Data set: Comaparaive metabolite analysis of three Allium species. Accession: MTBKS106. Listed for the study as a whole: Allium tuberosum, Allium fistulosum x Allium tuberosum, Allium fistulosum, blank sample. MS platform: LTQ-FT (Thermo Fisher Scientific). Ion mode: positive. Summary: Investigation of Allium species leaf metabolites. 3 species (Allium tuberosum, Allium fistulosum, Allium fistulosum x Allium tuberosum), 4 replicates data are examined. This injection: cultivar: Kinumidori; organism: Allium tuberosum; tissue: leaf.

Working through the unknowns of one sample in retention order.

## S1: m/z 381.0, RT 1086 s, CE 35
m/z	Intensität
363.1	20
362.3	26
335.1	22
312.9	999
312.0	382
Reads as inorganic or metal-containing ion. Estimated probability 0.65.

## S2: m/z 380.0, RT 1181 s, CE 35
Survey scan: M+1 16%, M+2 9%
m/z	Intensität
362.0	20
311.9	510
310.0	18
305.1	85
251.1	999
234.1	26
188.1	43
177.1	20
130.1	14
Reads as inorganic or metal-containing ion. This scan alone may not settle the call. Estimated probability 0.78.

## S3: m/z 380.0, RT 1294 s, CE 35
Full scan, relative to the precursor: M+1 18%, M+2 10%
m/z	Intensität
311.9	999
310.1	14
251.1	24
Reads as inorganic or metal-containing ion. This scan alone may not settle the call. Estimated probability 0.78.

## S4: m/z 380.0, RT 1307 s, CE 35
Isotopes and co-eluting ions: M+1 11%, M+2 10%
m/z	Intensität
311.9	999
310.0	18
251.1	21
Reads as inorganic or metal-containing ion. This scan alone may not settle the call. Estimated probability 0.78.

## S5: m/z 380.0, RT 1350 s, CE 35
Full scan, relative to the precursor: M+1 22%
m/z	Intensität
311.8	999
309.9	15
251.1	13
Reads as inorganic or metal-containing ion. This scan alone may not settle the call. Estimated probability 0.78.

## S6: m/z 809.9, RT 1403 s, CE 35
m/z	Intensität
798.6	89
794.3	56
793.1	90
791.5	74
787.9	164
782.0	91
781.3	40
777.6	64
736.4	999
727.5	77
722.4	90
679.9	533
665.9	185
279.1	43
Reads as multiply charged ion. This ion alone may not settle the call. Estimated probability 0.90. The spectrum may be mixed.

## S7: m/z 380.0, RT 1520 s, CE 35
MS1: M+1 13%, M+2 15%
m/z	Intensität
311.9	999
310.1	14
Reads as inorganic or metal-containing ion. This scan alone may not settle the call. Estimated probability 0.78.

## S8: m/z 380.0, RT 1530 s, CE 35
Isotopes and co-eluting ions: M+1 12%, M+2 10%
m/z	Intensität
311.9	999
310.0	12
Reads as inorganic or metal-containing ion. This scan alone may not settle the call. Estimated probability 0.78.

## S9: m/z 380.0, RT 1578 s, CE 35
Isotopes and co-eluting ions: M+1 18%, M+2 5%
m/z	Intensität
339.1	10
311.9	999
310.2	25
Reads as inorganic or metal-containing ion. This scan alone may not settle the call. Estimated probability 0.78.

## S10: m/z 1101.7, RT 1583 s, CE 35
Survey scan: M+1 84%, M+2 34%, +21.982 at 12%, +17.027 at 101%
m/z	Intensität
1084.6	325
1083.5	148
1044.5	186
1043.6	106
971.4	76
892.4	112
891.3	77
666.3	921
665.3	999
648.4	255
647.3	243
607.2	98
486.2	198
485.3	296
[M+H]+ of C60H92N8O11; a weak lead is Aureobasidin A, CCC(C)C1NC(=O)C2CCCN2C(=O)C(Cc2ccccc2)N(C)C(=O)C(Cc2ccccc2)NC(=O)C(C(C)C)N(C)C(=O)C(C(C)CC)OC(=O)C(C(C)(C)O)N(C)C(=O)C(CC(C)C)NC(=O)C(C(C)C)N(C)C1=O or something close to it. Estimated probability 0.62.
Possible structures for C60H92N8O11 [M+H]+ (probability): 62% Aureobasidin A, CCC(C)C1NC(=O)C2CCCN2C(=O)C(Cc2ccccc2)N(C)C(=O)C(Cc2ccccc2)NC(=O)C(C(C)C)N(C)C(=O)C(C(C)CC)OC(=O)C(C(C)(C)O)N(C)C(=O)C(CC(C)C)NC(=O)C(C(C)C)N(C)C1=O; 38% not listed

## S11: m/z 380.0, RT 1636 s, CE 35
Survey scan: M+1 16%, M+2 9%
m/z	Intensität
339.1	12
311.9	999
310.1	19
Reads as inorganic or metal-containing ion. This scan alone may not settle the call. Estimated probability 0.78.

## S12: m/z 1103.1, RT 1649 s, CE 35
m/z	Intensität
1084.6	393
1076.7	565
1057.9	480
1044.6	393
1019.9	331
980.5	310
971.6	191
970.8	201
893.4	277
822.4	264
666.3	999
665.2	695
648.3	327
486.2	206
Reads as multiply charged ion. This ion alone may not settle the call. Estimated probability 0.90. The spectrum may be mixed.

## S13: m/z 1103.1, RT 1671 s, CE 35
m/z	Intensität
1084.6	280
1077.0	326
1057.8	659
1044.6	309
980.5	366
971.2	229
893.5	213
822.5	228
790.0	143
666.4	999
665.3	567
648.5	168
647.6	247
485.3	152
Reads as multiply charged ion. This ion alone may not settle the call. Estimated probability 0.90. The spectrum may be mixed.

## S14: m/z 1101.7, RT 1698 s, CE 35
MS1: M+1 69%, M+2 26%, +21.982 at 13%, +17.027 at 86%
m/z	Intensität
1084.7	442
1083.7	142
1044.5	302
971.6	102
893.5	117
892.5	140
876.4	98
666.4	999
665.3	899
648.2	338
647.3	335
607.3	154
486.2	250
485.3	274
[M+H]+ of C60H92N8O11; a weak lead is Aureobasidin A, CCC(C)C1NC(=O)C2CCCN2C(=O)C(Cc2ccccc2)N(C)C(=O)C(Cc2ccccc2)NC(=O)C(C(C)C)N(C)C(=O)C(C(C)CC)OC(=O)C(C(C)(C)O)N(C)C(=O)C(CC(C)C)NC(=O)C(C(C)C)N(C)C1=O or something close to it. Estimated probability 0.56.

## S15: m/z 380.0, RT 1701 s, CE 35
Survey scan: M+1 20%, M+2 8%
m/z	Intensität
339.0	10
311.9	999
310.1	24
Reads as inorganic or metal-containing ion. This scan alone may not settle the call. Estimated probability 0.78.

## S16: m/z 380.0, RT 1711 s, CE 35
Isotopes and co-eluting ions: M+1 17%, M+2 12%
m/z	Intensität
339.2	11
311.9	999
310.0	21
Reads as inorganic or metal-containing ion. This scan alone may not settle the call. Estimated probability 0.78.

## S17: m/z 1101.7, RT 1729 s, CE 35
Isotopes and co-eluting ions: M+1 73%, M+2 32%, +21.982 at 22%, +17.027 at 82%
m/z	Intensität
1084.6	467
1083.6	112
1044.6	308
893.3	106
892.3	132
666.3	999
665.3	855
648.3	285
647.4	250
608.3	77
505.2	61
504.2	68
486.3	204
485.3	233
[M+H]+ of C60H92N8O11; a weak lead is Aureobasidin A, CCC(C)C1NC(=O)C2CCCN2C(=O)C(Cc2ccccc2)N(C)C(=O)C(Cc2ccccc2)NC(=O)C(C(C)C)N(C)C(=O)C(C(C)CC)OC(=O)C(C(C)(C)O)N(C)C(=O)C(CC(C)C)NC(=O)C(C(C)C)N(C)C1=O or something close to it. Estimated probability 0.57.

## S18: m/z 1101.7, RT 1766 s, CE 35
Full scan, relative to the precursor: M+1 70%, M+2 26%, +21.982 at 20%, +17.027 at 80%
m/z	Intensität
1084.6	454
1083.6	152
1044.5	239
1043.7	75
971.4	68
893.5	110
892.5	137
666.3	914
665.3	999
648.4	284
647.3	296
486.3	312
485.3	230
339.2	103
[M+H]+ of C60H92N8O11; a weak lead is Aureobasidin A, CCC(C)C1NC(=O)C2CCCN2C(=O)C(Cc2ccccc2)N(C)C(=O)C(Cc2ccccc2)NC(=O)C(C(C)C)N(C)C(=O)C(C(C)CC)OC(=O)C(C(C)(C)O)N(C)C(=O)C(CC(C)C)NC(=O)C(C(C)C)N(C)C1=O or something close to it. Estimated probability 0.56.
Possible structures for C60H92N8O11 [M+H]+ (probability): 56% Aureobasidin A, CCC(C)C1NC(=O)C2CCCN2C(=O)C(Cc2ccccc2)N(C)C(=O)C(Cc2ccccc2)NC(=O)C(C(C)C)N(C)C(=O)C(C(C)CC)OC(=O)C(C(C)(C)O)N(C)C(=O)C(CC(C)C)NC(=O)C(C(C)C)N(C)C1=O; 44% not listed

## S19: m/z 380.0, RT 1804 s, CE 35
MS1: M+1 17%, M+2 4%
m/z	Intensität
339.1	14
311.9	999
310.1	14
Reads as inorganic or metal-containing ion. This scan alone may not settle the call. Estimated probability 0.78.

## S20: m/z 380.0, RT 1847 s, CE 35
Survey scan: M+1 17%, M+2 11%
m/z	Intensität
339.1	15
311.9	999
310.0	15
Reads as inorganic or metal-containing ion. This scan alone may not settle the call. Estimated probability 0.78.

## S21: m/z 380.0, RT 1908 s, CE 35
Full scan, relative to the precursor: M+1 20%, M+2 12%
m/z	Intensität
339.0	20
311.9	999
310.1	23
Reads as inorganic or metal-containing ion. This scan alone may not settle the call. Estimated probability 0.78.

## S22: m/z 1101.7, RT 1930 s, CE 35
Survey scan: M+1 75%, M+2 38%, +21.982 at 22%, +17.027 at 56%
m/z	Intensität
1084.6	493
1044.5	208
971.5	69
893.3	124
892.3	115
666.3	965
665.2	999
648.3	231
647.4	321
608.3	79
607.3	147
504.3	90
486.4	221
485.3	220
[M+H]+ of C60H92N8O11; a weak lead is Aureobasidin A, CCC(C)C1NC(=O)C2CCCN2C(=O)C(Cc2ccccc2)N(C)C(=O)C(Cc2ccccc2)NC(=O)C(C(C)C)N(C)C(=O)C(C(C)CC)OC(=O)C(C(C)(C)O)N(C)C(=O)C(CC(C)C)NC(=O)C(C(C)C)N(C)C1=O or something close to it. Estimated probability 0.56.
Possible structures for C60H92N8O11 [M+H]+ (probability): 56% Aureobasidin A, CCC(C)C1NC(=O)C2CCCN2C(=O)C(Cc2ccccc2)N(C)C(=O)C(Cc2ccccc2)NC(=O)C(C(C)C)N(C)C(=O)C(C(C)CC)OC(=O)C(C(C)(C)O)N(C)C(=O)C(CC(C)C)NC(=O)C(C(C)C)N(C)C1=O; 44% not listed

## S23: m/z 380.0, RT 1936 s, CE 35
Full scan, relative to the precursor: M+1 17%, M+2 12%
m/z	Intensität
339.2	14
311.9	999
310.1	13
Reads as inorganic or metal-containing ion. This scan alone may not settle the call. Estimated probability 0.78.

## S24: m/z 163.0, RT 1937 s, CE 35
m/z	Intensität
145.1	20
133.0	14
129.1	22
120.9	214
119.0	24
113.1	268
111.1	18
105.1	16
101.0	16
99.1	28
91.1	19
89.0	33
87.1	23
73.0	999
Ion formula probably C6H11OS2+. This scan alone may not settle the call.

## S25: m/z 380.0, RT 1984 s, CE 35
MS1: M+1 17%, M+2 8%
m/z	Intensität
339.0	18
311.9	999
Reads as inorganic or metal-containing ion. This scan alone may not settle the call. Estimated probability 0.78.

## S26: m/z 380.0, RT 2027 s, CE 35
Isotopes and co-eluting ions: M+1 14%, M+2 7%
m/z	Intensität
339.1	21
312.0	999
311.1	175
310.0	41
Reads as inorganic or metal-containing ion. This scan alone may not settle the call. Estimated probability 0.78.

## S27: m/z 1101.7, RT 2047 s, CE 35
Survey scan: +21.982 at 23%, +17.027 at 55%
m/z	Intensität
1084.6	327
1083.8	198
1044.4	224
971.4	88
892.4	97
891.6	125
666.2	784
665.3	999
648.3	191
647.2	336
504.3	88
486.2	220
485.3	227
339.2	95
[M+H]+ of C60H92N8O11; a weak lead is Aureobasidin A, CCC(C)C1NC(=O)C2CCCN2C(=O)C(Cc2ccccc2)N(C)C(=O)C(Cc2ccccc2)NC(=O)C(C(C)C)N(C)C(=O)C(C(C)CC)OC(=O)C(C(C)(C)O)N(C)C(=O)C(CC(C)C)NC(=O)C(C(C)C)N(C)C1=O or something close to it. Estimated probability 0.56.
Possible structures for C60H92N8O11 [M+H]+ (probability): 56% Aureobasidin A, CCC(C)C1NC(=O)C2CCCN2C(=O)C(Cc2ccccc2)N(C)C(=O)C(Cc2ccccc2)NC(=O)C(C(C)C)N(C)C(=O)C(C(C)CC)OC(=O)C(C(C)(C)O)N(C)C(=O)C(CC(C)C)NC(=O)C(C(C)C)N(C)C1=O; 44% not listed

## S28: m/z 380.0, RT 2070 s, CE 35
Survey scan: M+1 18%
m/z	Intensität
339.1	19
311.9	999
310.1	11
Reads as inorganic or metal-containing ion. This scan alone may not settle the call. Estimated probability 0.78.

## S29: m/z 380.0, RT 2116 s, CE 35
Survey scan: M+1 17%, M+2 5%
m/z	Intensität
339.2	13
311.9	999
Reads as inorganic or metal-containing ion. This scan alone may not settle the call. Estimated probability 0.78.
